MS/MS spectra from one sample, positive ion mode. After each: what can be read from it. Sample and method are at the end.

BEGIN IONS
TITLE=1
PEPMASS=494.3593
136.980 5
167.088 5
235.010 5
322.348 40 C22H44N+ (loss of C3H9O6P)
323.349 9
340.359 12 C22H46NO+ (loss of C3H7O5P)
451.315 7 C23H48O6P+ (loss of C2H5N)
476.343 5
492.357 5
494.361 100
END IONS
Tentatively the lipid LPE O-20:1 (C25H52NO6P, [M+H]+). This scan alone may not settle the call. It comes off at 9.6 min.

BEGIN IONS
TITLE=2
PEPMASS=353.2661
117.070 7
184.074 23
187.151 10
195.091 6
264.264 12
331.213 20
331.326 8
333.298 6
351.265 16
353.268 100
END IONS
By mass alone: 117.070 C9H9+. It comes off at 9.7 min.

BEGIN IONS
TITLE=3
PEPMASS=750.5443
184.072 59 C5H15NO4P+
343.189 21
361.267 23
387.298 26
478.328 17 C24H49NO6P+
609.524 29 C41H69O3+ (loss of C2H8NO4P)
611.539 26 C41H71O3+ (loss of C2H6NO4P)
612.541 22
748.523 26
750.541 100 C43H77NO7P+ precursor
END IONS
Best ion formula, uncertain: C43H77NO7P+. This scan alone may not settle the call. It comes off at 9.7 min.

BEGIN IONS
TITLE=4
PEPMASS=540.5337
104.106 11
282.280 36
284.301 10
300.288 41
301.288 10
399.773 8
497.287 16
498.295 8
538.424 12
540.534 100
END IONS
Best ion formula, uncertain: C34H70NO3+. It comes off at 9.8 min.

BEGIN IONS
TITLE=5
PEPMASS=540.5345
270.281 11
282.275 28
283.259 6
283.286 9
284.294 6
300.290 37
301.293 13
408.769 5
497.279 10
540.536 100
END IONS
Best ion formula, uncertain: C34H70NO3+. It comes off at 9.9 min.

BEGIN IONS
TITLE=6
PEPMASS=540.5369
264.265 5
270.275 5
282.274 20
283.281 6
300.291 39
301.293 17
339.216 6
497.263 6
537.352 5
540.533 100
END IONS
Composition C34H70NO3+; not identified further. This scan alone may not settle the call. It comes off at 9.9 min.

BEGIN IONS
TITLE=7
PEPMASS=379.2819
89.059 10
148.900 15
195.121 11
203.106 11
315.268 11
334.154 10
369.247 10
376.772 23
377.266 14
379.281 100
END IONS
Best ion formula, uncertain: C21H40NaO4+. This scan alone may not settle the call. It comes off at 9.9 min.

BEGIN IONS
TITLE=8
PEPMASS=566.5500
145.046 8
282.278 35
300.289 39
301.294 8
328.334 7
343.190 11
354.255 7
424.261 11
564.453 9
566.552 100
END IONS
Composition C36H72NO3+; not identified further. It comes off at 9.9 min.

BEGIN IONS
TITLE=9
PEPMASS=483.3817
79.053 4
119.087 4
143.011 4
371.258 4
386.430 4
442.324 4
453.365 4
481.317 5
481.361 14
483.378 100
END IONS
Composition C30H52NaO3+; not identified further. This scan alone may not settle the call. It comes off at 10.0 min.

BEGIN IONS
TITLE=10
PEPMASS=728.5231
124.997 5
146.980 16
184.072 100 C5H15NO4P+
545.447 5
585.520 7
586.527 4
669.452 7 C37H66O8P+ (loss of C3H9N)
725.556 4
726.543 10
728.518 28 C40H75NO8P+ precursor
END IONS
Likely formula C40H74NO8P ([M+H]+, ion C40H75NO8P+). Likely class: Glycerophospholipids. It comes off at 10.1 min.

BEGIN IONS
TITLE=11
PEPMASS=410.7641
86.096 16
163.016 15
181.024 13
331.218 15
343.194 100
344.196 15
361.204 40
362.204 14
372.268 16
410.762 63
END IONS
By mass alone: 86.096 C5H12N+. It comes off at 10.1 min.

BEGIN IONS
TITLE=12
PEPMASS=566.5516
252.271 13
270.278 11 C17H36NO+
282.280 43 C18H36NO+
283.285 8
300.289 48 C18H38NO2+
301.288 8 C22H37+
423.786 8
478.336 10
563.429 9
566.551 100 C36H72NO3+ precursor
END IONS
Best ion formula, uncertain: C36H72NO3+. It comes off at 10.1 min.
Candidates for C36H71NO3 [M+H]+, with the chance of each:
- CCCCCCCCCCCCCCCCCC(=O)NCCCCCCCCCCCCCCCCCC(=O)O: 0.15
- something else: 0.85

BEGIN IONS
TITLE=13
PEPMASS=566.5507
86.104 4
178.886 4
264.265 5
282.279 33 C18H36NO+
300.290 21 C18H38NO2+
301.297 6
478.325 4
494.806 4
564.608 5
566.551 100 C36H72NO3+ precursor
END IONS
Best ion formula, uncertain: C36H72NO3+. It comes off at 10.1 min.
Candidates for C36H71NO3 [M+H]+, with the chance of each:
- CCCCCCCCCCCCCCCCCC(=O)NCCCCCCCCCCCCCCCCCC(=O)O: 0.18
- N-[(E)-3-hydroxy-1-methoxyoctadec-4-en-2-yl]heptadecanamide, CCCCCCCCCCCCCC=CC(O)C(COC)NC(=O)CCCCCCCCCCCCCCCC: 0.04
- something else: 0.78

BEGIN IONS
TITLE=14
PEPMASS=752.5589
146.979 54
184.072 88 C5H15NO4P+
361.273 27 C23H37O3+
387.290 32 C25H39O3+
388.295 26 C21H43NO3P+
571.471 32 C37H63O4+ (loss of C6H16NO3P)
611.537 85 C41H71O3+ (loss of C2H8NO4P)
612.553 36
750.541 84
752.555 100 C43H79NO7P+ precursor
END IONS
Best ion formula, uncertain: C43H79NO7P+. Likely class: Glycerophospholipids. It comes off at 10.1 min.

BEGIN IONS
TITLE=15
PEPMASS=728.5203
124.998 4
146.981 11
184.073 100 C5H15NO4P+
523.474 5 C33H63O4+
545.451 8
585.525 9 C39H69O3+ (loss of CH6NO5P)
669.449 6 C37H66O8P+ (loss of C3H9N)
725.543 5
726.538 7
728.520 22 C40H75NO8P+ precursor
END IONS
Likely formula C40H74NO8P ([M+H]+, ion C40H75NO8P+). It comes off at 10.1 min.

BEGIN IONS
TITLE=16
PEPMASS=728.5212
146.980 12
184.072 100
523.485 3
545.453 7
585.528 8
668.496 3
669.447 7 C35H67NaO8P+ (loss of C3H9N)
725.550 6
726.549 7
728.520 29 C38H76NNaO8P+ precursor
END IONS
Best ion formula, uncertain: C38H76NNaO8P+. Likely class: Glycerophospholipids. It comes off at 10.2 min.

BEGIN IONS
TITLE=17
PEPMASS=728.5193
124.998 5
146.980 15
184.072 100 C5H15NO4P+
185.076 5
545.455 8 C35H61O4+ (loss of C5H14NO4P)
585.525 6 C39H69O3+ (loss of CH6NO5P)
669.441 5
725.555 5
726.548 9
728.524 28 C40H75NO8P+ precursor
END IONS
Likely formula C40H74NO8P ([M+H]+, ion C40H75NO8P+). It comes off at 10.2 min.

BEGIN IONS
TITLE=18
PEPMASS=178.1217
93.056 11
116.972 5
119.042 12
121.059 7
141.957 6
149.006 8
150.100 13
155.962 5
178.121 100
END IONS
Best ion formula, uncertain: C11H16NO+. This scan alone may not settle the call. It comes off at 10.3 min.

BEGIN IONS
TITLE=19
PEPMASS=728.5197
86.094 4
146.980 24
184.072 100
523.469 11
545.457 12
585.521 4
669.448 10 C35H67NaO8P+ (loss of C3H9N)
670.451 4
725.554 4
728.519 42 C38H76NNaO8P+ precursor
END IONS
Best ion formula, uncertain: C38H76NNaO8P+. It comes off at 10.3 min.

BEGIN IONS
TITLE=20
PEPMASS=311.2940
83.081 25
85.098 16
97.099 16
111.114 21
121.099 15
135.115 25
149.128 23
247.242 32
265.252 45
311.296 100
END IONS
Composition C20H39O2+; not identified further. This scan alone may not settle the call. It comes off at 10.4 min.

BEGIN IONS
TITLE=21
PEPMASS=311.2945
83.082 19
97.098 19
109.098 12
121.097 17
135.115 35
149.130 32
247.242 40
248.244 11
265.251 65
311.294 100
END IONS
Lipid FA 18:1 ethyl ester (C20H38O2, [M+H]+); chains and positions are not fixed. It comes off at 10.4 min.

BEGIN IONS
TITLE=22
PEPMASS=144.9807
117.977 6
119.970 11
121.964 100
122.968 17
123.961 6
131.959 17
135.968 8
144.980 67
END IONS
Reads as inorganic or metal-containing ion. It comes off at 10.4 min.

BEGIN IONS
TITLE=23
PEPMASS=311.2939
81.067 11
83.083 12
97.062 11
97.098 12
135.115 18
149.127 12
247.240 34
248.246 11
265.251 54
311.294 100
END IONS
Lipid FA 18:1 ethyl ester (C20H38O2, [M+H]+); chains and positions are not fixed. It comes off at 10.4 min.

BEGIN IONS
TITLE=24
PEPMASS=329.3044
95.082 9
97.098 12
107.082 8
135.113 10
163.148 8 C12H19+ (loss of C8H22O3)
247.241 29 C18H31+ (loss of C2H10O3)
265.251 30 C18H33O+ (loss of C2H8O2)
266.255 16
311.294 100 C20H39O2+ (loss of H2O)
312.296 26
END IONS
Composition C20H41O3+; not identified further. This scan alone may not settle the call. It comes off at 10.4 min.

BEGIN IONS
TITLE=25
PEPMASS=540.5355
270.278 4 C17H36NO+
282.278 17 C18H36NO+
284.292 4 C18H38NO+
300.290 34 C18H38NO2+
301.295 10
343.191 5
410.766 19
411.264 6
411.767 6
540.533 100 C34H70NO3+ precursor
END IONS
Best ion formula, uncertain: C34H70NO3+. It comes off at 10.4 min.

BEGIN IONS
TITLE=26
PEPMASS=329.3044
83.082 11
97.098 9
121.098 8
135.116 13 C10H15+ (loss of C10H26O3)
143.104 10
149.133 9 C11H17+ (loss of C9H24O3)
247.241 19 C18H31+ (loss of C2H10O3)
265.254 28 C18H33O+ (loss of C2H8O2)
311.294 100 C20H39O2+ (loss of H2O)
312.302 27
END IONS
Composition C20H41O3+; not identified further. This scan alone may not settle the call. It comes off at 10.5 min.

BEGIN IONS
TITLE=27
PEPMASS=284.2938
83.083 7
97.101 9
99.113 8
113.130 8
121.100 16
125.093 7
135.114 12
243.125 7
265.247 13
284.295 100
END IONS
Best ion formula, uncertain: C18H38NO+. It comes off at 10.5 min.

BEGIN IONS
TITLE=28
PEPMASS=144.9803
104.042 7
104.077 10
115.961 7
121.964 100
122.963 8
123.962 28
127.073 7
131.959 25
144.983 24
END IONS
Reads as inorganic or metal-containing ion. It comes off at 10.5 min.

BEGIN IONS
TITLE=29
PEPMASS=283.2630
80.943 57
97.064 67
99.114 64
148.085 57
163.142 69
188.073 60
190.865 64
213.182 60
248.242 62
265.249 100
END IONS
Best ion formula, uncertain: C18H35O2+. Much of the strong signal is not assigned to this ion. It comes off at 10.6 min.

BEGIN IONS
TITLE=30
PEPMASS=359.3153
95.085 19 C7H11+
109.096 13
137.128 12
267.267 86 C18H35O+ (loss of C3H8O3)
268.273 12
285.276 9
341.303 100 C21H41O3+ (loss of H2O)
342.310 14
357.161 10
359.312 9 C21H43O4+ precursor
END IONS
Probably MG 18:0, C21H42O4, as [M+H]+. This scan alone may not settle the call. It comes off at 10.7 min.

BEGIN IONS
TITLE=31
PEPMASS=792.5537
184.072 100 C5H15NO4P+
186.077 6
504.350 6
651.536 49 C43H71O4+ (loss of C2H8NO4P)
652.539 17
653.552 11 C43H73O4+ (loss of C2H6NO4P)
788.616 6
789.631 6
790.577 19
792.557 41 C45H79NO8P+ precursor
END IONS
Best ion formula, uncertain: C45H79NO8P+. Likely class: Glycerophospholipids. It comes off at 10.7 min.

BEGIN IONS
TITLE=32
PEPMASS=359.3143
85.100 14 C6H13+
95.082 11
97.099 14
109.098 14
249.255 13
267.268 65 C18H35O+ (loss of C3H8O3)
268.269 31
341.303 100 C21H41O3+ (loss of H2O)
342.308 20
343.314 16
END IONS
Tentatively the lipid MG 18:0 (C21H42O4, [M+H]+). This scan alone may not settle the call. It comes off at 10.7 min.

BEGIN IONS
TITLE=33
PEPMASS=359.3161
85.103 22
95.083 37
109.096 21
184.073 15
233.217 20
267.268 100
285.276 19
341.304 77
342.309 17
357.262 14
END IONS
Tentatively the lipid MG 18:0 (C21H42O4, [M+H]+). It comes off at 10.7 min.

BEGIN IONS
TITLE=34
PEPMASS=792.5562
125.002 5
184.072 100 C5H15NO4P+
185.074 6
651.536 40 C43H71O4+ (loss of C2H8NO4P)
652.539 28
653.553 12 C43H73O4+ (loss of C2H6NO4P)
788.603 7
789.622 6
790.576 24
792.552 34 C45H79NO8P+ precursor
END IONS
Best ion formula, uncertain: C45H79NO8P+. Likely class: Glycerophospholipids. It comes off at 10.7 min.

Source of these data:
Organism: Mus musculus
Instrument: maXis
Sample: material: feces; extract: ethanol-water (9:1); health: NASH, HCC, no IgA; method: reverse phase C18, ESI positive, maXis Impact HD; time: 11 months; strain: C57Bl/6; treatment: high-fat diet; antibiotics: none; genotype: Iga knockout
Title: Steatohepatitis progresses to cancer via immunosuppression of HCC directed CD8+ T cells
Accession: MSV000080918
